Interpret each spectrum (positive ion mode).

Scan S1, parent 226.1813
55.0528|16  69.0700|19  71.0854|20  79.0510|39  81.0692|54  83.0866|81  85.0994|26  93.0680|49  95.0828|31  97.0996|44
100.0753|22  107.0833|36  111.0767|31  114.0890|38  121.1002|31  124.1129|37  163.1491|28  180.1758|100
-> Mass differences fit CH2O2 to 180.1758. Composition C13H24NO2+; not identified further. A better scan would help confirm this. Elutes at 20.8 min.

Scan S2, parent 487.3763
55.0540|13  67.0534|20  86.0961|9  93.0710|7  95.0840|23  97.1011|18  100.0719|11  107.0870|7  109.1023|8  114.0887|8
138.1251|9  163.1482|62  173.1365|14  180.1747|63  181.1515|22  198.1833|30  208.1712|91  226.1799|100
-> Low-mass fragments fit 163.1482 C12H19+, 97.1011 C7H13+, 86.0961 C5H12N+, 67.0534 C5H7+, 55.0540 C4H7+. No formula scored well. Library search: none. Elutes at 20.8 min.

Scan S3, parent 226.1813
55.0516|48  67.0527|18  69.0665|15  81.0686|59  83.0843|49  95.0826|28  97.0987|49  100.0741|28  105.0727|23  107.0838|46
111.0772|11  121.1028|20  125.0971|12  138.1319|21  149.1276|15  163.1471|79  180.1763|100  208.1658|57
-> Composition C13H24NO2+; not identified further. A better scan would help confirm this. Much of the strong signal is not assigned to this ion. Elutes at 20.9 min.

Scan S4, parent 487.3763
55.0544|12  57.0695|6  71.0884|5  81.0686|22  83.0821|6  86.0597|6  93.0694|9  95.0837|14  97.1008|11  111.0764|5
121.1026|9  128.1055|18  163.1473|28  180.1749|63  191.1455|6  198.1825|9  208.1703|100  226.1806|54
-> Fragments: 208.1703 C13H22NO+, 180.1749 C12H22N+. Best ion formula, uncertain: C26H51N2O6+. Elutes at 21.0 min.

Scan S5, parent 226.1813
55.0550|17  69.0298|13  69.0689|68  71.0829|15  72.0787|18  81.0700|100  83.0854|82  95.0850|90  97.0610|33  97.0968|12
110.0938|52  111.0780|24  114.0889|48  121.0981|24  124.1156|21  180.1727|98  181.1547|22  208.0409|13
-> Best ion formula, uncertain: C13H24NO2+. A better scan would help confirm this. Elutes at 21.2 min.

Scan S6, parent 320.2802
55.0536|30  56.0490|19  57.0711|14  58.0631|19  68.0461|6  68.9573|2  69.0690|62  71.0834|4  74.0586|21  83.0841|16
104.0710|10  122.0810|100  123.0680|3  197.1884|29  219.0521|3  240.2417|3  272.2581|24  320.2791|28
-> Best ion formula, uncertain: C17H38NO4+. Elutes at 21.2 min.

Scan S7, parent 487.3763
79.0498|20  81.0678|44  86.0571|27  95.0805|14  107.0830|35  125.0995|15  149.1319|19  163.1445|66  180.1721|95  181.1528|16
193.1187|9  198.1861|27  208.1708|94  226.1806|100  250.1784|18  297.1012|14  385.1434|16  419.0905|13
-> Best ion formula, uncertain: C26H51N2O6+. A better scan would help confirm this. Elutes at 21.2 min.

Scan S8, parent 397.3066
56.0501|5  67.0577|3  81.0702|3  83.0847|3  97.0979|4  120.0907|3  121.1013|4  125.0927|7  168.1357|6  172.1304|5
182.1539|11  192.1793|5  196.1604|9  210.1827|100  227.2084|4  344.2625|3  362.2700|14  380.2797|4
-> Composition C22H41N2O4+; not identified further. A better scan would help confirm this. Much of the strong signal is not assigned to this ion. Elutes at 21.4 min.

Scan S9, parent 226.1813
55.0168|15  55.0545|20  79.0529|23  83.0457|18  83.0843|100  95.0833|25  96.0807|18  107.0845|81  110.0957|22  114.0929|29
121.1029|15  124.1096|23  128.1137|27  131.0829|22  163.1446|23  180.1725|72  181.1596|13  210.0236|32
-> Mass differences fit CH3NO to 181.1596. Peaks explained: 110.0957 C7H12N+, 107.0845 C8H11+, 96.0807 C6H10N+, 83.0843 C6H11+, 55.0545 C4H7+, 55.0168 C3H3O+. Composition C13H24NO2+; not identified further. Elutes at 21.4 min.

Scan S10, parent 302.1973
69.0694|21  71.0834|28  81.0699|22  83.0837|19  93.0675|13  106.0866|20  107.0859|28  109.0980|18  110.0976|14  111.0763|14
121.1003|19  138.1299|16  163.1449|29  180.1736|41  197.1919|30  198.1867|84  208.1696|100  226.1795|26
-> Ion C15H28NO5+, likely [M+H]+ of C15H27NO5; structure open. Elutes at 21.5 min.

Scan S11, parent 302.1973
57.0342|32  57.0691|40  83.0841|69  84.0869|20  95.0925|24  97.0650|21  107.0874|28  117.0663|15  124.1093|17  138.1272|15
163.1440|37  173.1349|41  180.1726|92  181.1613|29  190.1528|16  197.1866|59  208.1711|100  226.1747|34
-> Composition C15H28NO5+; not identified further. A better scan would help confirm this. Elutes at 21.7 min.

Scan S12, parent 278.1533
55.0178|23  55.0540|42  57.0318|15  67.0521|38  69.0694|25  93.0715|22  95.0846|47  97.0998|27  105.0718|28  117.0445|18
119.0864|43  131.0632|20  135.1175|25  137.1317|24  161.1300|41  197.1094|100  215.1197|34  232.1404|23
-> Low-mass fragments fit 137.1317 C10H17+, 95.0846 C7H11+, 69.0694 C5H9+, 55.0540 C4H7+, 55.0178 C3H3O+. No formula scored well. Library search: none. Elutes at 21.7 min.

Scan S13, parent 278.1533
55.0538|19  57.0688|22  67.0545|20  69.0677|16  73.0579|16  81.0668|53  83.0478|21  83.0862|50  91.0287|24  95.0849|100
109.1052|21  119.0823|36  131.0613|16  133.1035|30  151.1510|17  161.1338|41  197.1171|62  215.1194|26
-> Low-mass fragments fit 95.0849 C7H11+, 83.0862 C6H11+, 67.0545 C5H7+, 57.0688 C4H9+, 55.0538 C4H7+. No formula scored well. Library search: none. Elutes at 21.8 min.

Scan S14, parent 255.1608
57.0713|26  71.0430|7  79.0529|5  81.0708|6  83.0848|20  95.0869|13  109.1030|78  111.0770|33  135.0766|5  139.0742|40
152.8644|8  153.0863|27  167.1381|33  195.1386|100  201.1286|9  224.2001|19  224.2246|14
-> Mass differences fit C2H4O2 to 195.1386, C6H10O4 to 109.1030. Best ion formula, uncertain: C14H23O4+. A better scan would help confirm this. Much of the strong signal is not assigned to this ion. Elutes at 21.8 min.

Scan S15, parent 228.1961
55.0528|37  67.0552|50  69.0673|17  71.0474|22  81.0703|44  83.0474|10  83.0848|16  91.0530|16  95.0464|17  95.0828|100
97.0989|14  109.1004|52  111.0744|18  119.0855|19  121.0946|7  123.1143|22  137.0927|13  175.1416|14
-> Fragments: 119.0855 C9H11+, 109.1004 C8H13+, 91.0530 C7H7+, 83.0848 C6H11+, 81.0703 C6H9+. Composition C13H26NO2+; not identified further. Much of the strong signal is not assigned to this ion. Elutes at 21.9 min.

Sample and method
Acquired on: 6530A Q-TOF LC/MS
Preparation in this study: Cells washed with PBS, extracted with methanol:acetonitrile:ethyl acetate (1:1:1) by sonication, resuspended in water:acetonitrile 80:20. Nano-LC C18 with Q-TOF 6530 in positive mode, data-dependent MS2.
Run details: run type: pooled QC
Project: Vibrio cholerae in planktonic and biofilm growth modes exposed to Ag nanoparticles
Tags: vibrio cholerae, silver nanoparticles, planktonic, biofilm
